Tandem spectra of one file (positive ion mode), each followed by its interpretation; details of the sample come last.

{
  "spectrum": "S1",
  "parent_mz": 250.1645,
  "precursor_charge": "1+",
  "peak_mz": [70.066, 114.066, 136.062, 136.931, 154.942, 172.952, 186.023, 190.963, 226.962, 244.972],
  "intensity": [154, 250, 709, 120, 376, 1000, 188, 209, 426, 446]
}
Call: Best ion formula, uncertain: C11H24NO5+. Another ion of the same compound would help confirm this. Much of the strong signal is not assigned to this ion. Elutes at 1.0 min.

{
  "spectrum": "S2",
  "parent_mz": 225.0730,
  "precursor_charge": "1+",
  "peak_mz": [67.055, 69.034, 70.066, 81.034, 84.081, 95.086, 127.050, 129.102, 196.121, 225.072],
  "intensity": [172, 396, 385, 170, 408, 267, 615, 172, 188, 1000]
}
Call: Fragments with one fitting formula: 95.086 C7H11+, 81.034 C5H5O+, 69.034 C4H5O+, 67.055 C5H7+. Elutes at 1.9 min.

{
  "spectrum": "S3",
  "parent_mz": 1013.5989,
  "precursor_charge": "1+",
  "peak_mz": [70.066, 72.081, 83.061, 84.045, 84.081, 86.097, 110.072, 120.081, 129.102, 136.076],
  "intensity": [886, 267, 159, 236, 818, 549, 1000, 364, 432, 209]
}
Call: Fragments with one fitting formula: 120.081 C8H10N+, 110.072 C5H8N3+, 86.097 C5H12N+, 84.081 C5H10N+, 84.045 C4H6NO+, 83.061 C4H7N2+, 72.081 C4H10N+, 70.066 C4H8N+. Elutes at 2.4 min.

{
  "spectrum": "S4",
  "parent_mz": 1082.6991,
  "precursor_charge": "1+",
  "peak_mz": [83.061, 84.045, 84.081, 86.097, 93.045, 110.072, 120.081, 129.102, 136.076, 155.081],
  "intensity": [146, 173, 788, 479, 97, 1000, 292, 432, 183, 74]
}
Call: Fragments with one fitting formula: 136.076 C8H10NO+, 120.081 C8H10N+, 110.072 C5H8N3+, 93.045 C5H5N2+, 86.097 C5H12N+, 84.081 C5H10N+, 84.045 C4H6NO+, 83.061 C4H7N2+. Elutes at 2.4 min.

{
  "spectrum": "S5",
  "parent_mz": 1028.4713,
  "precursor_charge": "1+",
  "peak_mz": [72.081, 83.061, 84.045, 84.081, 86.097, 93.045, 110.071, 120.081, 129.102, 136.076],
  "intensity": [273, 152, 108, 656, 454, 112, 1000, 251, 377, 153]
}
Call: Fragments with one fitting formula: 136.076 C8H10NO+, 120.081 C8H10N+, 110.071 C5H8N3+, 93.045 C5H5N2+, 86.097 C5H12N+, 84.081 C5H10N+, 84.045 C4H6NO+, 83.061 C4H7N2+, 72.081 C4H10N+. Elutes at 2.4 min.

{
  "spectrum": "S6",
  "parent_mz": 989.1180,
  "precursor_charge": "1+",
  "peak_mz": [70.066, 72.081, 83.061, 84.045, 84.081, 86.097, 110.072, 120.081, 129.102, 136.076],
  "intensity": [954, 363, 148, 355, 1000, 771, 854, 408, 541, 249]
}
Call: Fragments with one fitting formula: 120.081 C8H10N+, 110.072 C5H8N3+, 86.097 C5H12N+, 84.081 C5H10N+, 84.045 C4H6NO+, 83.061 C4H7N2+, 72.081 C4H10N+, 70.066 C4H8N+. Elutes at 2.4 min.

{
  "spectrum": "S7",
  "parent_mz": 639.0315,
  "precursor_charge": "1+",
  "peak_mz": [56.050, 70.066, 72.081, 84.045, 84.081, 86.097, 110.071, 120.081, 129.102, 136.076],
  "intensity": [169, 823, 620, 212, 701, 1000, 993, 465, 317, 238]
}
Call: Fragments with one fitting formula: 120.081 C8H10N+, 110.071 C5H8N3+, 86.097 C5H12N+, 84.081 C5H10N+, 84.045 C4H6NO+, 72.081 C4H10N+, 70.066 C4H8N+, 56.050 C3H6N+. Elutes at 2.4 min.

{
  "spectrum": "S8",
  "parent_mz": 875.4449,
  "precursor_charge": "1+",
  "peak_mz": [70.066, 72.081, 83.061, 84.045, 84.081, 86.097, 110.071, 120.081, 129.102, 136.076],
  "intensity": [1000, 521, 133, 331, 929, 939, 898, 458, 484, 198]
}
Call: Fragments with one fitting formula: 120.081 C8H10N+, 110.071 C5H8N3+, 86.097 C5H12N+, 84.081 C5H10N+, 84.045 C4H6NO+, 83.061 C4H7N2+, 72.081 C4H10N+, 70.066 C4H8N+. Elutes at 2.5 min.

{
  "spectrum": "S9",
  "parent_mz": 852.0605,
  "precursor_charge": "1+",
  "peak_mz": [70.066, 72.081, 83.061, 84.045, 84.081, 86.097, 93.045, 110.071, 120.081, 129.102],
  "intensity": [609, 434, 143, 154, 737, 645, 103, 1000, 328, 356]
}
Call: Fragments with one fitting formula: 120.081 C8H10N+, 110.071 C5H8N3+, 93.045 C5H5N2+, 86.097 C5H12N+, 84.081 C5H10N+, 84.045 C4H6NO+, 83.061 C4H7N2+, 72.081 C4H10N+, 70.066 C4H8N+. Elutes at 2.5 min.

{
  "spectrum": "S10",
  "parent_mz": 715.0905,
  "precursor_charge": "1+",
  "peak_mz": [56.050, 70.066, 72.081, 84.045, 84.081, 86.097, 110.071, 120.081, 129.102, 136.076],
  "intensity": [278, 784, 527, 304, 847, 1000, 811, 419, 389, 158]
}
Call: Fragments with one fitting formula: 120.081 C8H10N+, 110.071 C5H8N3+, 86.097 C5H12N+, 84.081 C5H10N+, 84.045 C4H6NO+, 72.081 C4H10N+, 70.066 C4H8N+, 56.050 C3H6N+. Elutes at 2.5 min.

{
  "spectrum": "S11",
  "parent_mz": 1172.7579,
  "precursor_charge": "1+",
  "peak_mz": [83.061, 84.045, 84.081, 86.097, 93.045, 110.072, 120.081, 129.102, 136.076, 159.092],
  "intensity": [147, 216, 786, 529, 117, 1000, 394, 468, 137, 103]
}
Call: Fragments with one fitting formula: 159.092 C10H11N2+, 120.081 C8H10N+, 110.072 C5H8N3+, 93.045 C5H5N2+, 86.097 C5H12N+, 84.081 C5H10N+, 84.045 C4H6NO+, 83.061 C4H7N2+. Elutes at 2.5 min.

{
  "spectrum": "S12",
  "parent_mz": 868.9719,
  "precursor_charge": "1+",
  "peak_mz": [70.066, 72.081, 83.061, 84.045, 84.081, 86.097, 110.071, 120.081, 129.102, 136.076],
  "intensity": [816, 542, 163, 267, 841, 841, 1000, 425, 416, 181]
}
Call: Fragments with one fitting formula: 120.081 C8H10N+, 110.071 C5H8N3+, 86.097 C5H12N+, 84.081 C5H10N+, 84.045 C4H6NO+, 83.061 C4H7N2+, 72.081 C4H10N+, 70.066 C4H8N+. Elutes at 2.5 min.

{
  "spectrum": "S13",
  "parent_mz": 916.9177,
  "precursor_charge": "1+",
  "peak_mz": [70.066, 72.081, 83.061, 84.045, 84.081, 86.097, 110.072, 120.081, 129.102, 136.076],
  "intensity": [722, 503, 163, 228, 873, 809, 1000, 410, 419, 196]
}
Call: Fragments with one fitting formula: 120.081 C8H10N+, 110.072 C5H8N3+, 86.097 C5H12N+, 84.081 C5H10N+, 84.045 C4H6NO+, 83.061 C4H7N2+, 72.081 C4H10N+, 70.066 C4H8N+. Elutes at 2.5 min.

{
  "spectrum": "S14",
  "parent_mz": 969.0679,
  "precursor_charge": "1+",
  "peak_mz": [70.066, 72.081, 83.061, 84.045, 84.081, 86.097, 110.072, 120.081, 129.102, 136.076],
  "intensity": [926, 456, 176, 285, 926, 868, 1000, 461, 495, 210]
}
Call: Fragments with one fitting formula: 120.081 C8H10N+, 110.072 C5H8N3+, 86.097 C5H12N+, 84.081 C5H10N+, 84.045 C4H6NO+, 83.061 C4H7N2+, 72.081 C4H10N+, 70.066 C4H8N+. Elutes at 2.5 min.

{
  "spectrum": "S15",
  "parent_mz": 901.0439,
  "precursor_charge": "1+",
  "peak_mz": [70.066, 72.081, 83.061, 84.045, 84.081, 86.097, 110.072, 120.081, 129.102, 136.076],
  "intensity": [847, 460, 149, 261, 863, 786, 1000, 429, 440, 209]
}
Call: Fragments with one fitting formula: 120.081 C8H10N+, 110.072 C5H8N3+, 86.097 C5H12N+, 84.081 C5H10N+, 84.045 C4H6NO+, 83.061 C4H7N2+, 72.081 C4H10N+, 70.066 C4H8N+. Elutes at 2.5 min.

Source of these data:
Sample origin: Golden Syrian hamster
MS platform: Q Exactive Plus
Sample metadata: method: C8 column, positive mode, Q Exactive Plus; treatment: no antibiotics; material: spleen; health: infected with Leishmania donovani
Project: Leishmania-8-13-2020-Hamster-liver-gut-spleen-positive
